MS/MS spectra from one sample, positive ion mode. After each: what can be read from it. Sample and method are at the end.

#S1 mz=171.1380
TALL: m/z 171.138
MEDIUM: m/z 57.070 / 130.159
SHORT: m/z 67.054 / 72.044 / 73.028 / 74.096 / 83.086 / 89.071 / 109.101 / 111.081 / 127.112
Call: Ion formula probably C10H19O2+. Retention time: 6.4 min.
Annotated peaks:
171.138 = C10H19O2+ precursor
127.112 = C8H15O+ (C2H4O lost)
109.101 = C8H13+ (C2H6O2 lost)
73.028 = C3H5O2+ (C7H14 lost)
67.054 = C5H7+ (C5H12O2 lost)
57.070 = C4H9+ (C6H10O2 lost)
Structure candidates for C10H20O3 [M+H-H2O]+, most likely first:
0.45 2-hydroxyethyl octanoate, CCCCCCCC(=O)OCCO
0.55 not listed

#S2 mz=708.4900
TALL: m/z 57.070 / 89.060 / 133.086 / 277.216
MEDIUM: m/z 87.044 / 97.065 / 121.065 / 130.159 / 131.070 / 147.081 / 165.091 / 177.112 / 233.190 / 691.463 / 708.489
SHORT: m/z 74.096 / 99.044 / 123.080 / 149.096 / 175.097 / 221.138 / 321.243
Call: Tentatively Octoxynol-11, CC(C)(C)CC(C)(C)c1ccc(OCCOCCOCCOCCOCCOCCOCCOCCOCCOCCOCCO)cc1 (C36H66O12, [M+NH4]+). Class: Benzene and substituted derivatives. Retention time: 6.4 min.
Annotated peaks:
708.489 = C36H70NO12+ precursor
691.463 = C36H67O12+ (NH3 lost)
321.243 = C20H33O3+
277.216 = C18H29O2+
233.190 = C16H25O+
221.138 = C10H21O5+
177.112 = C8H17O4+
175.097 = C8H15O4+
165.091 = C10H13O2+
149.096 = C10H13O+
147.081 = C10H11O+
133.086 = C6H13O3+
131.070 = C6H11O3+
121.065 = C8H9O+
99.044 = C5H7O2+
97.065 = C6H9O+
89.060 = C4H9O2+
87.044 = C4H7O2+
57.070 = C4H9+
Structure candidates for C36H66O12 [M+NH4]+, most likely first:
0.65 Octoxynol-11, CC(C)(C)CC(C)(C)c1ccc(OCCOCCOCCOCCOCCOCCOCCOCCOCCOCCOCCO)cc1
0.03 CCCCCCCCc1ccc(OCCOCCOCCOCCOCCOCCOCCOCCOCCOCCOCCO)cc1
0.32 not listed

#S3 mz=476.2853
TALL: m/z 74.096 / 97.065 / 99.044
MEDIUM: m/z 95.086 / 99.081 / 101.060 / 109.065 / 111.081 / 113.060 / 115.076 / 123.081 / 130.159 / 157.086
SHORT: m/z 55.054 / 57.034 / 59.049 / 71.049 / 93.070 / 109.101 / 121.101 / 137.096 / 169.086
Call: Ion formula probably C23H42NO9+. Retention time: 6.4 min.
Annotated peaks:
169.086 = C9H13O3+
157.086 = C8H13O3+
137.096 = C9H13O+
130.159 = C8H20N+
121.101 = C9H13+
115.076 = C6H11O2+
113.060 = C6H9O2+
111.081 = C7H11O+
109.101 = C8H13+
109.065 = C7H9O+
101.060 = C5H9O2+
99.081 = C6H11O+
99.044 = C5H7O2+
97.065 = C6H9O+
95.086 = C7H11+
93.070 = C7H9+
74.096 = C4H12N+
71.049 = C4H7O+
59.049 = C3H7O+
57.034 = C3H5O+
55.054 = C4H7+

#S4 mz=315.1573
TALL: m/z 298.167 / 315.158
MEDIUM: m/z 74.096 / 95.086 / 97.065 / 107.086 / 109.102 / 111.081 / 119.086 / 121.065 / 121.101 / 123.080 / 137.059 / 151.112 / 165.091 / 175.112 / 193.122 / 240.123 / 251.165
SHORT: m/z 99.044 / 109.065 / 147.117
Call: Ion formula probably C17H24NaO4+. Another ion of the same compound would help confirm this. Retention time: 6.4 min.
Annotated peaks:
315.158 = C17H24NaO4+ precursor
251.165 = C15H23O3+ (C2HNaO lost)
193.122 = C12H17O2+ (C5H7NaO2 lost)
175.112 = C12H15O+ (C5H9NaO3 lost)
165.091 = C10H13O2+ (C7H11NaO2 lost)
151.112 = C10H15O+ (C7H9NaO3 lost)
147.117 = C11H15+ (C6H9NaO4 lost)
137.059 = C8H9O2+ (C9H15NaO2 lost)
121.101 = C9H13+ (C8H11NaO4 lost)
121.065 = C8H9O+ (C9H15NaO3 lost)
119.086 = C9H11+ (C8H13NaO4 lost)
111.081 = C7H11O+
109.102 = C8H13+
109.065 = C7H9O+
107.086 = C8H11+
99.044 = C5H7O2+
97.065 = C6H9O+
95.086 = C7H11+

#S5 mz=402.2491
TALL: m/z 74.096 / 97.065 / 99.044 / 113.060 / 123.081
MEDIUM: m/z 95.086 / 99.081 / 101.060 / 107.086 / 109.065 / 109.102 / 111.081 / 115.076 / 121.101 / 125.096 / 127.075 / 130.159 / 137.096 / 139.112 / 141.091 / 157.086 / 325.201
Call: Ion formula probably C20H36NO7+. Retention time: 6.4 min.
Annotated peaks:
325.201 = C18H29O5+ (C2H7NO2 lost)
157.086 = C8H13O3+
141.091 = C8H13O2+
139.112 = C9H15O+
137.096 = C9H13O+
127.075 = C7H11O2+
125.096 = C8H13O+
121.101 = C9H13+
115.076 = C6H11O2+
113.060 = C6H9O2+
111.081 = C7H11O+
109.102 = C8H13+
109.065 = C7H9O+
107.086 = C8H11+
101.060 = C5H9O2+
99.081 = C6H11O+
99.044 = C5H7O2+
97.065 = C6H9O+
95.086 = C7H11+

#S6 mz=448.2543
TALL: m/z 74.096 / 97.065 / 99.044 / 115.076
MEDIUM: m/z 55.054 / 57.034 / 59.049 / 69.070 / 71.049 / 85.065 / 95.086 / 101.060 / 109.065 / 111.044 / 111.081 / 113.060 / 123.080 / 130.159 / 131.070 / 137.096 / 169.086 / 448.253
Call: Candidate ion formulas, none certain: C21H38NO9+ (100% of fragment height). If C21H38NO9+: fragment formulas: 169.086 C9H13O3+, 137.096 C9H13O+, 131.070 C6H11O3+, 115.076 C6H11O2+, 113.060 C6H9O2+, 111.081 C7H11O+, 111.044 C6H7O2+, 109.065 C7H9O+, 101.060 C5H9O2+, 99.044 C5H7O2+, 97.065 C6H9O+, 95.086 C7H11+, 85.065 C5H9O+, 71.049 C4H7O+, 69.070 C5H9+, 59.049 C3H7O+, 57.034 C3H5O+, 55.054 C4H7+. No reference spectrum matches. Retention time: 6.4 min.

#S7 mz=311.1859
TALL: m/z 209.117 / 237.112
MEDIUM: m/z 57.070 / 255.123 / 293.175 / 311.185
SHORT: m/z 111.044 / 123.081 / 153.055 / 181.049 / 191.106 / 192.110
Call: Likely formula C17H26O5 ([M+H]+, ion C17H27O5+). Retention time: 6.5 min.
Annotated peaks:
311.185 = C17H27O5+ precursor
293.175 = C17H25O4+ (H2O lost)
255.123 = C13H19O5+ (C4H8 lost)
237.112 = C13H17O4+ (C4H10O lost)
209.117 = C12H17O3+ (C5H10O2 lost)
191.106 = C12H15O2+ (C5H12O3 lost)
181.049 = C9H9O4+ (C8H18O lost)
153.055 = C8H9O3+ (C9H18O2 lost)
57.070 = C4H9+

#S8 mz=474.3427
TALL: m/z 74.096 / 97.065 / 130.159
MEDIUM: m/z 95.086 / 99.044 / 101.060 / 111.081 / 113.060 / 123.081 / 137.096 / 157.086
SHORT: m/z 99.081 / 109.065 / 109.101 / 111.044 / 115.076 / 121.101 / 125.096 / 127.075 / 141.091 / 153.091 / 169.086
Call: Candidate ion formulas, none certain: C25H48NO7+ (100% of fragment height). If C25H48NO7+: peaks explained: 157.086 C8H13O3+, 141.091 C8H13O2+, 137.096 C9H13O+, 130.159 C8H20N+, 127.075 C7H11O2+, 121.101 C9H13+, 115.076 C6H11O2+, 113.060 C6H9O2+, 111.081 C7H11O+, 109.101 C8H13+, 109.065 C7H9O+, 101.060 C5H9O2+, 99.081 C6H11O+, 99.044 C5H7O2+, 97.065 C6H9O+, 95.086 C7H11+, 74.096 C4H12N+. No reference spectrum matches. Retention time: 6.5 min.

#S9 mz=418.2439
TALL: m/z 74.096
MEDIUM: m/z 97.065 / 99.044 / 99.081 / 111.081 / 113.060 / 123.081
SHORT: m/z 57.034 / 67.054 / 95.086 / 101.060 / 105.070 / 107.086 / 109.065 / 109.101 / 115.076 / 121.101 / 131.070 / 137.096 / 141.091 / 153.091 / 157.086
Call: Ion formula probably C20H36NO8+. Retention time: 6.5 min.
Annotated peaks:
157.086 = C8H13O3+
153.091 = C9H13O2+
141.091 = C8H13O2+
137.096 = C9H13O+
131.070 = C6H11O3+
121.101 = C9H13+
115.076 = C6H11O2+
113.060 = C6H9O2+
111.081 = C7H11O+
109.101 = C8H13+
109.065 = C7H9O+
107.086 = C8H11+
105.070 = C8H9+
101.060 = C5H9O2+
99.081 = C6H11O+
99.044 = C5H7O2+
97.065 = C6H9O+
95.086 = C7H11+
67.054 = C5H7+
57.034 = C3H5O+

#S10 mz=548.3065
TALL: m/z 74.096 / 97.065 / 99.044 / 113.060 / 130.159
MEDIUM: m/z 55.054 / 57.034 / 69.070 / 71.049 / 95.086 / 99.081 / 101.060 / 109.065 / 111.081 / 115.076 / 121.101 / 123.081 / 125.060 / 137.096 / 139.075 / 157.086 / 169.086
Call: Ion formula probably C26H46NO11+. Retention time: 6.5 min.
Annotated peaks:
169.086 = C9H13O3+
157.086 = C8H13O3+
139.075 = C8H11O2+
137.096 = C9H13O+
125.060 = C7H9O2+
121.101 = C9H13+
115.076 = C6H11O2+
113.060 = C6H9O2+
111.081 = C7H11O+
109.065 = C7H9O+
101.060 = C5H9O2+
99.081 = C6H11O+
99.044 = C5H7O2+
97.065 = C6H9O+
95.086 = C7H11+
71.049 = C4H7O+
69.070 = C5H9+
57.034 = C3H5O+
55.054 = C4H7+

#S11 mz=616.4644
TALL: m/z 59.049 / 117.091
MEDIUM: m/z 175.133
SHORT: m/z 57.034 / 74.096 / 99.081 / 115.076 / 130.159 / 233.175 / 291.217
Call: [M+NH4]+ of C30H62O11, probably PPG (10), CC(O)COC(C)COC(C)COC(C)COC(C)COC(C)COC(C)COC(C)COC(C)COC(C)CO. Class: Organooxygen compounds. Retention time: 6.6 min.
Annotated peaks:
233.175 = C12H25O4+
175.133 = C9H19O3+
117.091 = C6H13O2+
115.076 = C6H11O2+
59.049 = C3H7O+
57.034 = C3H5O+
Structure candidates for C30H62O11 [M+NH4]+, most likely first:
0.81 PPG (10), CC(O)COC(C)COC(C)COC(C)COC(C)COC(C)COC(C)COC(C)COC(C)COC(C)CO
0.06 CC(O)COC(C)COC(C)COC(C)COC(C)COCC(C)OCC(C)OCC(C)OCC(C)OCC(C)O
0.13 not listed

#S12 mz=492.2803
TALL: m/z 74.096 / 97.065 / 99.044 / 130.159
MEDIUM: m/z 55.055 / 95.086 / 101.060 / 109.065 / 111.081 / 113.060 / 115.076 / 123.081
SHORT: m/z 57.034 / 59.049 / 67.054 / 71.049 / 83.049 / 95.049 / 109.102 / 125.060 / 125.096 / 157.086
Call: Low-mass fragments fit 130.159 C8H20N+, 109.102 C8H13+, 95.086 C7H11+, 74.096 C4H12N+, 67.054 C5H7+, 59.049 C3H7O+, 57.034 C3H5O+, 55.055 C4H7+. Candidate ion formulas, none certain: C23H42NO10+ (100% of fragment height); C27H42NO5S+ (100% of fragment height). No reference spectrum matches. Retention time: 6.6 min.

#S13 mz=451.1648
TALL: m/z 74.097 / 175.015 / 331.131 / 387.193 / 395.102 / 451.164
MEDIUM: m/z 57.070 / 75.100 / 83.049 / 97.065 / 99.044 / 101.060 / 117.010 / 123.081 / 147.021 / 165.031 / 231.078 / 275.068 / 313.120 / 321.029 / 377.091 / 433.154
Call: Mass differences fit H2O to 433.154, C4H8 to 395.102. Low-mass fragments fit 101.060 C5H9O2+, 97.065 C6H9O+, 74.097 C4H12N+, 57.070 C4H9+. Candidate ion formulas, none certain: C21H28N2O7P+ (96% of fragment height). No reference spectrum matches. Retention time: 6.7 min.

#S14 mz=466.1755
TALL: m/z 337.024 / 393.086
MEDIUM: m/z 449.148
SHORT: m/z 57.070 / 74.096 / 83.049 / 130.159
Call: Mass differences fit NH3 to 449.148. Low-mass fragments fit 57.070 C4H9+. Candidate ion formulas, none certain: C26H25N3NaO4+ (97% of fragment height). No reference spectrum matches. Retention time: 6.7 min.

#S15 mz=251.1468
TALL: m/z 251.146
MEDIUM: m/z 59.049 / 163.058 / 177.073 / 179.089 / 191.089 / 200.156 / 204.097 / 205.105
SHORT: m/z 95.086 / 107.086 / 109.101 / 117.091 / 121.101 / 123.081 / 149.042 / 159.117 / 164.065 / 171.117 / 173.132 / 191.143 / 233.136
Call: Ion formula probably C15H23OS+. Retention time: 6.7 min.
Annotated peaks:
251.146 = C15H23OS+ precursor
233.136 = C15H21S+ (H2O lost)
205.105 = C13H17S+ (C2H6O lost)
204.097 = C13H16S+•
200.156 = C15H20+•
191.143 = C13H19O+ (C2H4S lost)
191.089 = C12H15S+ (C3H8O lost)
179.089 = C11H15S+ (C4H8O lost)
177.073 = C11H13S+ (C4H10O lost)
173.132 = C13H17+ (C2H6OS lost)
171.117 = C13H15+ (C2H8OS lost)
164.065 = C10H12S+•
163.058 = C10H11S+ (C5H12O lost)
159.117 = C12H15+ (C3H8OS lost)
149.042 = C9H9S+ (C6H14O lost)
121.101 = C9H13+ (C6H10OS lost)
109.101 = C8H13+ (C7H10OS lost)
107.086 = C8H11+ (C7H12OS lost)
95.086 = C7H11+ (C8H12OS lost)
59.049 = C3H7O+ (C12H16S lost)

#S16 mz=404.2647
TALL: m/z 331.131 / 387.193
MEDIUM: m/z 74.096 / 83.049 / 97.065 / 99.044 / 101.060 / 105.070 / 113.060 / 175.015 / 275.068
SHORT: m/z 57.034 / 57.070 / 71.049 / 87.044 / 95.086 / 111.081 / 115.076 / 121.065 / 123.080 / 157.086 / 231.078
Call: Ion formula probably C20H38NO7+. Much of the strong signal is not assigned to this ion. Retention time: 6.7 min.

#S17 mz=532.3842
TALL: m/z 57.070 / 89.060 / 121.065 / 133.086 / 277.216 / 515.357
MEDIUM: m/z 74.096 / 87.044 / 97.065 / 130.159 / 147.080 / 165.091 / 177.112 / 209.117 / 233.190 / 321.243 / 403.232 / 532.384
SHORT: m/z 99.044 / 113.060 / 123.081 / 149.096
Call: Ion formula probably C28H54NO8+. Retention time: 6.8 min.
Annotated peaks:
532.384 = C28H54NO8+ precursor
515.357 = C28H51O8+ (NH3 lost)
403.232 = C20H35O8+ (C8H19N lost)
277.216 = C18H29O2+
233.190 = C16H25O+
209.117 = C12H17O3+
165.091 = C10H13O2+
149.096 = C10H13O+
147.080 = C10H11O+
121.065 = C8H9O+
113.060 = C6H9O2+
99.044 = C5H7O2+
97.065 = C6H9O+
87.044 = C4H7O2+
57.070 = C4H9+

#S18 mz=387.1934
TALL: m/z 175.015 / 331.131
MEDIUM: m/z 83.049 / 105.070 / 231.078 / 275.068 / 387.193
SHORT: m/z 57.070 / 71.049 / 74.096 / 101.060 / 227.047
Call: Ion formula probably C21H27N2O5+. This scan alone may not settle the call. Retention time: 6.8 min.
Annotated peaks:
387.193 = C21H27N2O5+ precursor
331.131 = C17H19N2O5+ (C4H8 lost)
275.068 = C13H11N2O5+ (C8H16 lost)
231.078 = C12H11N2O3+ (C9H16O2 lost)
105.070 = C8H9+
101.060 = C5H9O2+
83.049 = C5H7O+
71.049 = C4H7O+
57.070 = C4H9+

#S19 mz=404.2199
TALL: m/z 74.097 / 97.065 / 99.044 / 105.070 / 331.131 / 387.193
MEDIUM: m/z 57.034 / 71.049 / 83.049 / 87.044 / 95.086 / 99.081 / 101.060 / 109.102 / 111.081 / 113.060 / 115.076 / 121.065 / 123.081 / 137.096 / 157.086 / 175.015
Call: Mass differences fit NH3 to 387.193. Low-mass fragments fit 109.102 C8H13+, 105.070 C8H9+, 101.060 C5H9O2+, 95.086 C7H11+, 87.044 C4H7O2+, 74.097 C4H12N+, 57.034 C3H5O+. Candidate ion formulas, none certain: C21H30N3O5+ (95% of fragment height); C19H35NO6P+ (100% of fragment height). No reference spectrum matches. Retention time: 6.8 min.

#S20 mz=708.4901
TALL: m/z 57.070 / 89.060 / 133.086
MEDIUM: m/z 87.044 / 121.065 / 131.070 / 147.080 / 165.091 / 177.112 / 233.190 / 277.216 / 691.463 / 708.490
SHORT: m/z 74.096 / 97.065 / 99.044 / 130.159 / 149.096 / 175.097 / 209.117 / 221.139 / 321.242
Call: Tentatively Octoxynol-11, CC(C)(C)CC(C)(C)c1ccc(OCCOCCOCCOCCOCCOCCOCCOCCOCCOCCOCCO)cc1 (C36H66O12, [M+NH4]+). Class: Benzene and substituted derivatives. Retention time: 6.8 min.
Annotated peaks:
708.490 = C36H70NO12+ precursor
691.463 = C36H67O12+ (NH3 lost)
321.242 = C20H33O3+
277.216 = C18H29O2+
233.190 = C16H25O+
221.139 = C10H21O5+
209.117 = C12H17O3+
177.112 = C8H17O4+
175.097 = C8H15O4+
165.091 = C10H13O2+
147.080 = C10H11O+
133.086 = C6H13O3+
131.070 = C6H11O3+
121.065 = C8H9O+
97.065 = C6H9O+
89.060 = C4H9O2+
87.044 = C4H7O2+
57.070 = C4H9+
Structure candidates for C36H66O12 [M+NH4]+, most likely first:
0.65 Octoxynol-11, CC(C)(C)CC(C)(C)c1ccc(OCCOCCOCCOCCOCCOCCOCCOCCOCCOCCOCCO)cc1
0.03 CCCCCCCCc1ccc(OCCOCCOCCOCCOCCOCCOCCOCCOCCOCCOCCO)cc1
0.32 not listed

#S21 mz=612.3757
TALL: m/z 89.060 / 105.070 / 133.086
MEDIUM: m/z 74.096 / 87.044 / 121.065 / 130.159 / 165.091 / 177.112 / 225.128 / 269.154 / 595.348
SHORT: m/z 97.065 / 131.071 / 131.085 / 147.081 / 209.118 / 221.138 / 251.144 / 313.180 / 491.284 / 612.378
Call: Likely formula C32H50O10 ([M+NH4]+, ion C32H54NO10+). Retention time: 6.8 min.
Annotated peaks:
612.378 = C32H54NO10+ precursor
595.348 = C32H51O10+ (NH3 lost)
313.180 = C20H25O3+
269.154 = C18H21O2+
225.128 = C16H17O+
177.112 = C8H17O4+
165.091 = C10H13O2+
133.086 = C6H13O3+
131.085 = C10H11+
131.071 = C6H11O3+
121.065 = C8H9O+
105.070 = C8H9+
89.060 = C4H9O2+
87.044 = C4H7O2+
Structure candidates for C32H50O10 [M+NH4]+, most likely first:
0.09 CC(c1ccccc1)c1ccc(OCCOCCOCCOCCOCCOCCOCCOCCOCCO)cc1 (in silico)
0.03 OCCOCCOCCOCCOCCOCCOCCOCCOCCOc1ccccc1CCc1ccccc1 (in silico)
0.88 not listed

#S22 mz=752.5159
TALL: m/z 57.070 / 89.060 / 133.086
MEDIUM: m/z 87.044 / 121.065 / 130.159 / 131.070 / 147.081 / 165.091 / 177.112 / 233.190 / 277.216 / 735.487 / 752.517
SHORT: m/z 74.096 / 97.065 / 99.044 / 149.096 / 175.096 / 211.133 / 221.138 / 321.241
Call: [M+NH4]+ of C38H70O13, probably CC(C)(C)CC(C)(C)c1ccc(OCCOCCOCCOCCOCCOCCOCCOCCOCCOCCOCCOCCO)cc1. Retention time: 6.8 min.
Annotated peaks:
752.517 = C38H74NO13+ precursor
735.487 = C38H71O13+ (NH3 lost)
321.241 = C20H33O3+
277.216 = C18H29O2+
233.190 = C16H25O+
211.133 = C12H19O3+
177.112 = C8H17O4+
175.096 = C8H15O4+
165.091 = C10H13O2+
149.096 = C10H13O+
147.081 = C10H11O+
133.086 = C6H13O3+
131.070 = C6H11O3+
121.065 = C8H9O+
99.044 = C5H7O2+
97.065 = C6H9O+
89.060 = C4H9O2+
87.044 = C4H7O2+
57.070 = C4H9+
Structure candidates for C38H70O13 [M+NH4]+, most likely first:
0.73 CC(C)(C)CC(C)(C)c1ccc(OCCOCCOCCOCCOCCOCCOCCOCCOCCOCCOCCOCCO)cc1
0.04 CCCCCCCCc1ccc(OCCOCCOCCOCCOCCOCCOCCOCCOCCOCCOCCOCCO)cc1
0.23 not listed

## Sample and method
Organism listed for the study: Cyanobacteria
Acquired on: Q Exactive
Preparation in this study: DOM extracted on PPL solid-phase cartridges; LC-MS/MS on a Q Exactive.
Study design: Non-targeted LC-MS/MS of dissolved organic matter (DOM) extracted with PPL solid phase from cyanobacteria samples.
Material: dissolved organic matter PPL extract
Extract: PPL solid phase extraction
Data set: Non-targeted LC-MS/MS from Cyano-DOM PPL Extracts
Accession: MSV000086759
